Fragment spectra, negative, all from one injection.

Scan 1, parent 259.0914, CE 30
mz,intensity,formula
72.008,7,
74.023,4,
118.050,100,C4H8NO3-
124.006,63,
126.002,3,
128.034,4,
191.994,5,
225.088,5,
259.092,3,
Annotation: Tentative composition C8H14F3N2O4-. This ion alone may not settle the call. Retention 89 s.

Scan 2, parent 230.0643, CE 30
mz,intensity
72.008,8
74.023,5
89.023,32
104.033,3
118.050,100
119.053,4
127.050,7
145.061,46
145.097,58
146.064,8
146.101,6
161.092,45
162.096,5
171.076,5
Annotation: Tentative composition C7H13NNaO6-. This ion alone may not settle the call. Some main peaks are unassigned, so the spectrum may be mixed. Retention 89 s.

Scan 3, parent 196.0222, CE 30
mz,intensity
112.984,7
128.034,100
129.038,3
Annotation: Tentative composition C8H6NO5-. Retention 89 s.
Possible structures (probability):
- (2-nitrophenoxy)acetic acid, O=C(O)COc1ccccc1[N+](=O)[O-] as [M-H]-, p=13%
- 2-Nitrobenzaldehyde, O=Cc1ccccc1[N+](=O)[O-] as [M+HCOO]-, p=4%
- not listed, p=83%

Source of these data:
Organism or sample type: Mus musculus
Mass spectrometer: Thermo Q Exactive Orbitrap
Time: day 21 after surgery
Strain: C57BL/6
Method: negative mode
Material: kidney
Treatment: sham surgery
Project: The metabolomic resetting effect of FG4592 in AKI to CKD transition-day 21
